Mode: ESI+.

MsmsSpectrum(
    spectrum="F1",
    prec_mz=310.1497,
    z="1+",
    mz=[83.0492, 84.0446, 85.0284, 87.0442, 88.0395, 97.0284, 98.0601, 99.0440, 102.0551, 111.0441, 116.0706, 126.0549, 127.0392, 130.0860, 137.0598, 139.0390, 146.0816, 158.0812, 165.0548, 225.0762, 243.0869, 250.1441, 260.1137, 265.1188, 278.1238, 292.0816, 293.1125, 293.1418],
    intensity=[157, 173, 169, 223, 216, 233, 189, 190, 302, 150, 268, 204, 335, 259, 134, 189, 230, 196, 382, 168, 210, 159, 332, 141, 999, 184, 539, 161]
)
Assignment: C12H24NO8+; most likely C12H23NO8 as [M+H]+. No structure assigned. tR 0.8 min.
Peak assignments: 278.1238 C11H20NO7+ loss of CH4O; 260.1137 C11H18NO6+ loss of CH6O2; 243.0869 C11H15O6+ loss of CH9NO2; 225.0762 C11H13O5+ loss of CH11NO3; 165.0548 C9H9O3+; 158.0812 C7H12NO3+; 146.0816 C6H12NO3+; 139.0390 C7H7O3+; 137.0598 C8H9O2+; 130.0860 C6H12NO2+; 127.0392 C6H7O3+; 126.0549 C6H8NO2+; 116.0706 C5H10NO2+; 111.0441 C6H7O2+; 102.0551 C4H8NO2+; 99.0440 C5H7O2+; 98.0601 C5H8NO+; 97.0284 C5H5O2+; 88.0395 C3H6NO2+; 87.0442 C4H7O2+; 85.0284 C4H5O2+; 84.0446 C4H6NO+; 83.0492 C5H7O+

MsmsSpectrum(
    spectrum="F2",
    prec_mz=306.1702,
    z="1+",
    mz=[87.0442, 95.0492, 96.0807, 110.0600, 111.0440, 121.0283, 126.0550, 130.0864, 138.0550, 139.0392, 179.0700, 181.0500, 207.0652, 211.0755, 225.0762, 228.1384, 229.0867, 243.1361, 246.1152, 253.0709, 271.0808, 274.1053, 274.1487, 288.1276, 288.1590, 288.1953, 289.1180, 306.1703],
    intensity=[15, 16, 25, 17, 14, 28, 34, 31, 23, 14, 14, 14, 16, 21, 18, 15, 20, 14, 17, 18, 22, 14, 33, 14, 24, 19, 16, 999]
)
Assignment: Tentative composition C17H24NO4+. tR 0.8 min.
Peak assignments: 306.1703 C17H24NO4+ (precursor); 288.1590 C17H22NO3+ loss of H2O; 229.0867 C14H13O3+ loss of C3H11NO; 228.1384 C15H18NO+ loss of C2H6O3; 211.0755 C14H11O2+ loss of C3H13NO2; 207.0652 C11H11O4+ loss of C6H13N; 181.0500 C9H9O4+; 179.0700 C10H11O3+; 139.0392 C7H7O3+; 138.0550 C7H8NO2+; 130.0864 C6H12NO2+; 126.0550 C6H8NO2+; 121.0283 C7H5O2+; 111.0440 C6H7O2+; 110.0600 C6H8NO+; 96.0807 C6H10N+; 95.0492 C6H7O+; 87.0442 C4H7O2+

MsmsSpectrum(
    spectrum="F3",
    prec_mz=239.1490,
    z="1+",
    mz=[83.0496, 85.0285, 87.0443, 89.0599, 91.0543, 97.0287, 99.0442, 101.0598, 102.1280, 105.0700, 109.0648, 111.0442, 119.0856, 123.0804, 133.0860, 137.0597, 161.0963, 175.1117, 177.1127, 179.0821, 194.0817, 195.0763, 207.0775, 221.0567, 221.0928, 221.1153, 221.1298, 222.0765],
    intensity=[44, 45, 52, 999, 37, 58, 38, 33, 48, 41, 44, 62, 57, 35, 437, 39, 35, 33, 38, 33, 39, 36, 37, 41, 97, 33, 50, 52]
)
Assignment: Likely pentaethylene glycol, OCCOCCOCCOCCOCCO (C10H22O6, [M+H]+). tR 0.8 min.
Peak assignments: 133.0860 C6H13O3+ from *CCOCCOCCO; 119.0856 C9H11+; 111.0442 C6H7O2+; 109.0648 C7H9O+; 105.0700 C8H9+; 97.0287 C5H5O2+; 89.0599 C4H9O2+ from *CCOCCO; 87.0443 C4H7O2+; 85.0285 C4H5O2+; 83.0496 C5H7O+
Chance of each structure for C10H22O6 [M+H]+: pentaethylene glycol, OCCOCCOCCOCCOCCO, p=75%; something else, p=25%

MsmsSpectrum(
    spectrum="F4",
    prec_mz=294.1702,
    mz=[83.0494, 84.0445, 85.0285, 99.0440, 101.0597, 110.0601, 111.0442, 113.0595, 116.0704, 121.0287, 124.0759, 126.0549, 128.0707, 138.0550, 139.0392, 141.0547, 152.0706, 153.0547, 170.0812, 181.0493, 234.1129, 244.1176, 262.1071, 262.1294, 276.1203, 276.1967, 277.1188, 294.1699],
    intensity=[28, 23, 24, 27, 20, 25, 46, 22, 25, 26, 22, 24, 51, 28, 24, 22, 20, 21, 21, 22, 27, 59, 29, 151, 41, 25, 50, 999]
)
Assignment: The ion is C16H24NO4+. This scan alone may not settle the call. tR 0.8 min.
Peak assignments: 294.1699 C16H24NO4+ (precursor); 234.1129 C13H16NO3+ loss of C3H8O; 181.0493 C9H9O4+; 170.0812 C8H12NO3+; 153.0547 C8H9O3+; 152.0706 C8H10NO2+; 141.0547 C7H9O3+; 139.0392 C7H7O3+; 138.0550 C7H8NO2+; 128.0707 C6H10NO2+; 126.0549 C6H8NO2+; 124.0759 C7H10NO+; 121.0287 C7H5O2+; 116.0704 C5H10NO2+; 113.0595 C6H9O2+; 111.0442 C6H7O2+; 110.0601 C6H8NO+; 101.0597 C5H9O2+; 99.0440 C5H7O2+; 85.0285 C4H5O2+; 84.0445 C4H6NO+; 83.0494 C5H7O+

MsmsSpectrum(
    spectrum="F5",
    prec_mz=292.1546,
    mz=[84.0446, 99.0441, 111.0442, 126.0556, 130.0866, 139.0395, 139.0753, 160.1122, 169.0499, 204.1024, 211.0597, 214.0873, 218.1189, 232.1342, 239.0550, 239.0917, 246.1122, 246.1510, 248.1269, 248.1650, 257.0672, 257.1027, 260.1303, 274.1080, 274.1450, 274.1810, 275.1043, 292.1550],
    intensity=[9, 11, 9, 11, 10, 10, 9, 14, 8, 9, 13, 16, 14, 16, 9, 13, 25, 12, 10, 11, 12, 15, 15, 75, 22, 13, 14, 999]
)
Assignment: C16H22NO4+; most likely C16H21NO4 as [M+H]+. No structure assigned. tR 0.7 min.
Peak assignments: 292.1550 C16H22NO4+ (precursor); 274.1450 C16H20NO3+ loss of H2O; 248.1650 C15H22NO2+ loss of CO2; 246.1122 C14H16NO3+ loss of C2H6O; 232.1342 C14H18NO2+ loss of C2H4O2; 214.0873 C13H12NO2+ loss of C3H10O2; 204.1024 C12H14NO2+ loss of C4H8O2; 169.0499 C8H9O4+; 160.1122 C11H14N+; 139.0753 C8H11O2+; 139.0395 C7H7O3+; 130.0866 C6H12NO2+; 126.0556 C6H8NO2+; 111.0442 C6H7O2+; 99.0441 C5H7O2+; 84.0446 C4H6NO+
Chance of each structure for C16H21NO4 [M+H]+: 4-cyano-4-(3,4-dimethoxyphenyl)-5-methylhexanoic acid, COc1ccc(C(C#N)(CCC(=O)O)C(C)C)cc1OC, p=20%; CCOC(=O)c1cc(C=CC(C)=CC(=O)OC)n(C)c1C, p=4%; something else, p=76%

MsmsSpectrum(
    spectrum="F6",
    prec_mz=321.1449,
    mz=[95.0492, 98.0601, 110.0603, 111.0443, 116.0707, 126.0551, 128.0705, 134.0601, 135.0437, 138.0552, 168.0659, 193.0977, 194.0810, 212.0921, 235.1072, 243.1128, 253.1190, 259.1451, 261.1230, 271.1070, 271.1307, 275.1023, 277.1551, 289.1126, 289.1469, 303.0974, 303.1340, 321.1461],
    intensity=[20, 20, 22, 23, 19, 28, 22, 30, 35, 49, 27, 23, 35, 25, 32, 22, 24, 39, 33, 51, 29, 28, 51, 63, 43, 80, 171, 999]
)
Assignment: C16H21N2O5+; most likely C16H20N2O5 as [M+H]+. No structure assigned. tR 0.8 min.
Peak assignments: 321.1461 C16H21N2O5+ (precursor); 303.1340 C16H19N2O4+ loss of H2O; 277.1551 C15H21N2O3+ loss of CO2; 275.1023 C14H15N2O4+ loss of C2H6O; 261.1230 C14H17N2O3+ loss of C2H4O2; 259.1451 C15H19N2O2+ loss of CH2O3; 253.1190 C12H17N2O4+ loss of C4H4O; 243.1128 C14H15N2O2+ loss of C2H6O3; 235.1072 C12H15N2O3+ loss of C4H6O2; 212.0921 C10H14NO4+; 194.0810 C10H12NO3+; 193.0977 C10H13N2O2+; 168.0659 C8H10NO3+; 138.0552 C7H8NO2+; 135.0437 C8H7O2+; 134.0601 C8H8NO+; 128.0705 C6H10NO2+; 126.0551 C6H8NO2+; 116.0707 C5H10NO2+; 111.0443 C6H7O2+; 110.0603 C6H8NO+; 98.0601 C5H8NO+; 95.0492 C6H7O+

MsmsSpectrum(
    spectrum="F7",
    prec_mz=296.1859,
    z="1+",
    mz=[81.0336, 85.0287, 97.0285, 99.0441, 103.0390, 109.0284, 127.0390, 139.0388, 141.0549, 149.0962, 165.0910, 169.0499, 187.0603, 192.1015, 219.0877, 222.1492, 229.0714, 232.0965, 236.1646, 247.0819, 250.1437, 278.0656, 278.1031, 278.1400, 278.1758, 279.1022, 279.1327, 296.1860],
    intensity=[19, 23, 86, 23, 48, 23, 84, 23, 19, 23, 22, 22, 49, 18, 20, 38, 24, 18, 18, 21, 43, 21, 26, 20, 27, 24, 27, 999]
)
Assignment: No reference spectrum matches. No formula scored well. Mass differences fit H2O to 278.1758, C2H6O to 250.1437, C2H4O2 to 236.1646. By mass alone: 169.0499 C8H9O4+, 149.0962 C10H13O+, 141.0549 C7H9O3+, 139.0388 C7H7O3+, 127.0390 C6H7O3+, 109.0284 C6H5O2+, 103.0390 C4H7O3+, 99.0441 C5H7O2+, 97.0285 C5H5O2+, 85.0287 C4H5O2+, 81.0336 C5H5O+. tR 0.7 min.

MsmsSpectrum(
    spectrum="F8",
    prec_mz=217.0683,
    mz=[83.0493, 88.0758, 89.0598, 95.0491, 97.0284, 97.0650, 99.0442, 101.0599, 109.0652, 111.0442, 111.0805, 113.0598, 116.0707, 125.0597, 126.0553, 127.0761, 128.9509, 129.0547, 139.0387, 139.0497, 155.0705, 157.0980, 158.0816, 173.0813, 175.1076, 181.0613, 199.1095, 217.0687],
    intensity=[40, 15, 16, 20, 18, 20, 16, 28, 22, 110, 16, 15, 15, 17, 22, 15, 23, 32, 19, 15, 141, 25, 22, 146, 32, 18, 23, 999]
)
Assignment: C7H14NaO6+; most likely C7H14O6 as [M+Na]+. No structure assigned. tR 0.8 min.

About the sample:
Source given for the study: Ocean Environmental Samples
Acquired on: Q Exactive
Method: Q Exactive
Project: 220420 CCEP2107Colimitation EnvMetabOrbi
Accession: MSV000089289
